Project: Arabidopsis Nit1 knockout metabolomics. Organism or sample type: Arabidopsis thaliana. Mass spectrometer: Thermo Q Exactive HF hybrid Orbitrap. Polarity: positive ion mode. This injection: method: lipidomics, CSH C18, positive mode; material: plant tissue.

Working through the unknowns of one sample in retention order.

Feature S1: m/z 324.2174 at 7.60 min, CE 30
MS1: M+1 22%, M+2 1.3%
{80.948=4.34, 149.024=100.00 C8H5O3+, 205.087=14.15, 304.229=4.62}
Result: Likely formula C18H26O4 ([M+NH4]+, ion C18H30NO4+). Confidence 0.97.
Candidates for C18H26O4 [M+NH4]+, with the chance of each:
12% 1-O-butyl 2-O-hexyl benzene-1,2-dicarboxylate, CCCCCCOC(=O)c1ccccc1C(=O)OCCCC
88% not listed

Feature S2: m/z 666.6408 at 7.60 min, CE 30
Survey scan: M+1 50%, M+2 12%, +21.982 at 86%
{81.070=9.94 C6H9+, 83.086=4.30 C6H11+, 85.101=4.74 C6H13+, 95.086=9.00 C7H11+, 109.101=6.20 C8H13+, 262.253=34.94 C18H32N+, 280.264=31.88 C18H34NO+, 298.275=24.19 C18H36NO2+, 316.285=12.56 C18H38NO3+, 368.389=16.14 C24H50NO+, 630.619=13.31 C42H80NO2+ loss of 2 H2O, 648.630=100.00 C42H82NO3+ loss of H2O, 666.641=24.73 precursor}
Result: A weak lead: Cer 42:1;O3, C42H83NO4, [M+H]+. Confidence 0.51.

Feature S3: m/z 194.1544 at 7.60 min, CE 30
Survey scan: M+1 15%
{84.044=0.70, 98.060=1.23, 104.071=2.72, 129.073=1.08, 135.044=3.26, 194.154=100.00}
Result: Best ion formula, uncertain: C12H20NO+. The call may need more than this one scan.

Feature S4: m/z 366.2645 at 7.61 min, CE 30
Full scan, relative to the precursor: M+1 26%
{88.075=7.03 C4H10NO+, 88.112=100.00 C5H14N+}
Result: Best ion formula, uncertain: C21H36NO4+. Confidence 0.78.

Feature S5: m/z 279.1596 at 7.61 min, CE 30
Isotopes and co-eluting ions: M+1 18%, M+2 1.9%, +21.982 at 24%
{149.024=100.00 C8H5O3+}
Result: Tentatively Dibutyl phthalate, CCCCOC(=O)c1ccccc1C(=O)OCCCC or a related isomer (C16H22O4, [M+H]+). Likely class: Benzene and substituted derivatives. Confidence 0.61.
Candidates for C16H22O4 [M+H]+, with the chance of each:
48% Dibutyl phthalate, CCCCOC(=O)c1ccccc1C(=O)OCCCC
7% Diisobutyl phthalate, CC(C)COC(=O)c1ccccc1C(=O)OCC(C)C
5% Octyl hydrogen phthalate, CCCCCCCCOC(=O)c1ccccc1C(=O)O
40% not listed

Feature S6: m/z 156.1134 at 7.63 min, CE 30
{84.081=15.21 C5H10N+ loss of C2H4N2O, 111.092=100.00 C6H11N2+ loss of CH3NO, 112.076=5.92 C6H10NO+ loss of CH4N2, 156.114=17.22 precursor}
Result: Likely formula C7H13N3O ([M+H]+, ion C7H14N3O+). Confidence 0.71.

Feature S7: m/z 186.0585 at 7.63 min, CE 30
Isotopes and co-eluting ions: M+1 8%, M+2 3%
{93.058=1.10 C6H7N+•, 106.065=6.34 C7H8N+ loss of CH4O2S, 168.048=2.04 C8H10NOS+ loss of H2O, 186.058=100.00 precursor}
Result: Best ion formula, uncertain: C8H12NO2S+. The call may need more than this one scan. Confidence 0.83.

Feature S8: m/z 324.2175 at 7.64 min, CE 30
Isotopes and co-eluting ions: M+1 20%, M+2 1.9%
{149.024=100.00 C8H5O3+, 205.087=17.79, 304.225=4.76}
Result: Likely formula C18H26O4 ([M+NH4]+, ion C18H30NO4+). Likely class: Benzene and substituted derivatives. Confidence 0.98.
Candidates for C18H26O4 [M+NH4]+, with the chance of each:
12% 1-O-butyl 2-O-hexyl benzene-1,2-dicarboxylate, CCCCCCOC(=O)c1ccccc1C(=O)OCCCC
88% not listed

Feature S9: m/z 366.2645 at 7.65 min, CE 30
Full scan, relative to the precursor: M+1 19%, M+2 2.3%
{88.076=7.37 C4H10NO+, 88.112=100.00 C5H14N+}
Result: Best ion formula, uncertain: C21H36NO4+. Confidence 0.81.

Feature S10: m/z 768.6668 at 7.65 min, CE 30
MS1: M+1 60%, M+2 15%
{81.070=26.90 C6H9+, 93.070=6.97 C7H9+, 95.086=20.95 C7H11+, 107.086=8.84 C8H11+, 109.101=14.42 C8H13+, 121.101=9.31 C9H13+, 123.081=4.36 C8H11O+, 123.117=8.72 C9H15+, 135.117=7.26 C10H15+, 137.133=4.33 C10H17+, 149.133=9.86 C11H17+, 151.076=100.00 C9H11O2+, 163.148=4.71 C12H19+, 191.107=8.22 C12H15O2+}
Result: Likely formula C53H82O2 ([M+NH4]+, ion C53H86NO2+). Likely class: Prenol lipids. Confidence 0.75.
Candidates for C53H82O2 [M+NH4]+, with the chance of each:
25% plastochromanol 8, CC(C)=CCCC(C)=CCCC(C)=CCCC(C)=CCCC(C)=CCCC(C)=CCCC(C)=CCCC(C)=CCCC1(C)CCc2cc(O)c(C)c(C)c2O1
22% plastoquinol-9, CC(C)=CCCC(C)=CCCC(C)=CCCC(C)=CCCC(C)=CCCC(C)=CCCC(C)=CCCC(C)=CCCC(C)=CCc1cc(O)c(C)c(C)c1O
53% not listed

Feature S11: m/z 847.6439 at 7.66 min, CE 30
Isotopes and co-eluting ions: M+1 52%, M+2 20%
{211.899=1.23, 211.925=0.65, 465.282=4.37 C24H42NaO7+, 847.643=100.00 precursor}
Result: [M+Na]+ of C52H88O7; probably CCCCCC=CCC=CCCCCCCCC(=O)OCC1OC(OC2CCC3(C)C(=CCC4C3CCC3(C)C(C(C)CCC(C)C(C)C)CCC43)C2)C(O)C(O)C1O or a near isomer. Confidence 0.72.
Candidates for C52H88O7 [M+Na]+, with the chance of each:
42% CCCCCC=CCC=CCCCCCCCC(=O)OCC1OC(OC2CCC3(C)C(=CCC4C3CCC3(C)C(C(C)CCC(C)C(C)C)CCC43)C2)C(O)C(O)C1O
4% CCCCCCCC=CCCCCCCCC(=O)OCC1OC(OC2CCC3(C)C(=CCC4C3CCC3(C)C(C(C)C=CC(CC)C(C)C)CCC43)C2)C(O)C(O)C1O
54% not listed

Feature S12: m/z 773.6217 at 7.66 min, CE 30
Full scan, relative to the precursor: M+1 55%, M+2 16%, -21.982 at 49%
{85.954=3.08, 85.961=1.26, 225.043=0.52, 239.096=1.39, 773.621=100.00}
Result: Best ion formula, uncertain: C53H82NaO2+. This ion alone may not settle the call.

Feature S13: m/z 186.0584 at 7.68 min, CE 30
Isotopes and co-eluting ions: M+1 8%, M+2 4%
{93.057=1.13 C6H7N+•, 106.065=6.15 C7H8N+ loss of CH4O2S, 168.048=2.12 C8H10NOS+ loss of H2O, 186.058=100.00 precursor}
Result: Best ion formula, uncertain: C8H12NO2S+. The call may need more than this one scan. Confidence 0.78.

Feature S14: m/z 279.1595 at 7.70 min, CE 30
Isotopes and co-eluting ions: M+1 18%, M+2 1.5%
{149.023=100.00 C8H5O3+}
Result: Tentatively Dibutyl phthalate, CCCCOC(=O)c1ccccc1C(=O)OCCCC or a related isomer (C16H22O4, [M+H]+). Confidence 0.64.
Candidates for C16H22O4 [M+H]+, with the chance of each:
48% Dibutyl phthalate, CCCCOC(=O)c1ccccc1C(=O)OCCCC
7% Diisobutyl phthalate, CC(C)COC(=O)c1ccccc1C(=O)OCC(C)C
6% Octyl hydrogen phthalate, CCCCCCCCOC(=O)c1ccccc1C(=O)O
4% MEHP, CCCCC(CC)COC(=O)c1ccccc1C(=O)O
35% not listed

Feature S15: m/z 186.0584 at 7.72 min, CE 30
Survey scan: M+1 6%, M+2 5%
{93.058=1.30 C6H7N+•, 106.065=6.34 C7H8N+ loss of CH4O2S, 168.048=2.07 C8H10NOS+ loss of H2O, 186.058=100.00 precursor}
Result: Best ion formula, uncertain: C8H12NO2S+. The call may need more than this one scan. Confidence 0.77.

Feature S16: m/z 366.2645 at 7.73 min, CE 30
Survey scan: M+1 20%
{88.112=100.00 C5H14N+, 215.257=6.44}
Result: Ion formula C21H36NO4+; adduct and structure open. A better scan would help confirm this. Confidence 0.90.
Candidates, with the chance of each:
8% N-(3-methylbutyl)-3,4,5-tri(propan-2-yloxy)benzamide, CC(C)CCNC(=O)c1cc(OC(C)C)c(OC(C)C)c(OC(C)C)c1 as [M+H]+
3% CC(=O)C1(O)CCC2C3CCC4CC(O)CCC4(C)C3C(=O)CC21C as [M+NH4]+
89% not listed

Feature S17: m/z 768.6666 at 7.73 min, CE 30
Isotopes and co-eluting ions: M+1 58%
{81.070=25.05 C6H9+, 93.070=5.55 C7H9+, 95.086=20.36 C7H11+, 107.086=8.00 C8H11+, 109.101=13.82 C8H13+, 121.101=9.41 C9H13+, 123.117=10.06 C9H15+, 135.117=7.84 C10H15+, 137.133=5.48 C10H17+, 149.133=11.33 C11H17+, 151.076=100.00 C9H11O2+, 163.148=4.20 C12H19+, 191.107=8.39 C12H15O2+}
Result: Likely formula C53H82O2 ([M+NH4]+, ion C53H86NO2+). Confidence 0.75.
Candidates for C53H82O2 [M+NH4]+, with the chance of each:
25% plastochromanol 8, CC(C)=CCCC(C)=CCCC(C)=CCCC(C)=CCCC(C)=CCCC(C)=CCCC(C)=CCCC(C)=CCCC1(C)CCc2cc(O)c(C)c(C)c2O1
22% plastoquinol-9, CC(C)=CCCC(C)=CCCC(C)=CCCC(C)=CCCC(C)=CCCC(C)=CCCC(C)=CCCC(C)=CCCC(C)=CCc1cc(O)c(C)c(C)c1O
53% not listed

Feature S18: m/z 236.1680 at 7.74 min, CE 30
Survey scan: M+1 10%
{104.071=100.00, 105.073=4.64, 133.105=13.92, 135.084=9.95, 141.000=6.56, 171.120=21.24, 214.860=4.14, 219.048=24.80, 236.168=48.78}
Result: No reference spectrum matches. Ranked ion formulas (unconfirmed): C11H26NO2S+ (75% of fragment height). Top candidate: [M+H]+ of C11H25NO2S. If C11H26NO2S+: fragment formulas: 171.120 C10H19S+, 135.084 C6H15OS+, 133.105 C7H17S+, 104.071 C4H10NO2+.

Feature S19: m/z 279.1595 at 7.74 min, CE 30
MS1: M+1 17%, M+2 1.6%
{149.024=100.00 C8H5O3+}
Result: Tentatively Dibutyl phthalate, CCCCOC(=O)c1ccccc1C(=O)OCCCC or a related isomer (C16H22O4, [M+H]+). Likely class: Benzene and substituted derivatives. Confidence 0.61.
Candidates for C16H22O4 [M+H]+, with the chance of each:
47% Dibutyl phthalate, CCCCOC(=O)c1ccccc1C(=O)OCCCC
6% Diisobutyl phthalate, CC(C)COC(=O)c1ccccc1C(=O)OCC(C)C
5% Octyl hydrogen phthalate, CCCCCCCCOC(=O)c1ccccc1C(=O)O
42% not listed

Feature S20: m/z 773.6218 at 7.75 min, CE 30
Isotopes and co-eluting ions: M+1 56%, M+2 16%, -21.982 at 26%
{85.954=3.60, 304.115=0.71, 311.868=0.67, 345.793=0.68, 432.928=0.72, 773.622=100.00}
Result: Best ion formula, uncertain: C53H82NaO2+. This ion alone may not settle the call.

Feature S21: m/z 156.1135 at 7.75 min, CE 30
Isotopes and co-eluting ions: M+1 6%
{84.081=15.59 C5H10N+ loss of C2H4N2O, 111.092=100.00 C6H11N2+ loss of CH3NO, 112.076=6.14 C6H10NO+ loss of CH4N2, 156.114=15.75 precursor}
Result: Likely formula C7H13N3O ([M+H]+, ion C7H14N3O+). Confidence 0.71.

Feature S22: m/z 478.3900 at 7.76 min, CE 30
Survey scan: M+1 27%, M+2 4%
{88.112=100.00 C5H14N+}
Result: Best ion formula, uncertain: C29H52NO4+. Confidence 0.72.

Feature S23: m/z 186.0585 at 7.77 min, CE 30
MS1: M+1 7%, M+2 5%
{93.058=1.05 C6H7N+•, 106.065=6.32 C7H8N+ loss of CH4O2S, 168.048=1.92 C8H10NOS+ loss of H2O, 186.058=100.00 precursor}
Result: Best ion formula, uncertain: C8H12NO2S+. The call may need more than this one scan. Confidence 0.83.

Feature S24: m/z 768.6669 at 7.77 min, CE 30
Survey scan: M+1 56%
{79.054=4.12 C6H7+, 81.070=24.90 C6H9+, 93.070=4.81 C7H9+, 95.086=21.25 C7H11+, 107.086=9.30 C8H11+, 109.101=16.06 C8H13+, 121.102=10.02 C9H13+, 123.081=4.35 C8H11O+, 123.117=10.11 C9H15+, 135.117=8.37 C10H15+, 137.133=4.28 C10H17+, 149.133=9.56 C11H17+, 151.076=100.00 C9H11O2+, 163.148=5.30 C12H19+, 177.164=4.72 C13H21+, 191.106=8.95 C12H15O2+, 205.123=4.23 C13H17O2+}
Result: Likely formula C53H82O2 ([M+NH4]+, ion C53H86NO2+). Likely class: Prenol lipids. Confidence 0.75.
Candidates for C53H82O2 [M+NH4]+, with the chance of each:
25% plastochromanol 8, CC(C)=CCCC(C)=CCCC(C)=CCCC(C)=CCCC(C)=CCCC(C)=CCCC(C)=CCCC(C)=CCCC1(C)CCc2cc(O)c(C)c(C)c2O1
22% plastoquinol-9, CC(C)=CCCC(C)=CCCC(C)=CCCC(C)=CCCC(C)=CCCC(C)=CCCC(C)=CCCC(C)=CCCC(C)=CCc1cc(O)c(C)c(C)c1O
53% not listed

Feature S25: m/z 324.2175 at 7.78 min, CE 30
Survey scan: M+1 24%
{149.023=100.00 C8H5O3+, 205.087=19.48}
Result: Likely formula C18H26O4 ([M+NH4]+, ion C18H30NO4+). Confidence 0.98.
Candidates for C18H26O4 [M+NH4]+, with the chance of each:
12% 1-O-butyl 2-O-hexyl benzene-1,2-dicarboxylate, CCCCCCOC(=O)c1ccccc1C(=O)OCCCC
88% not listed
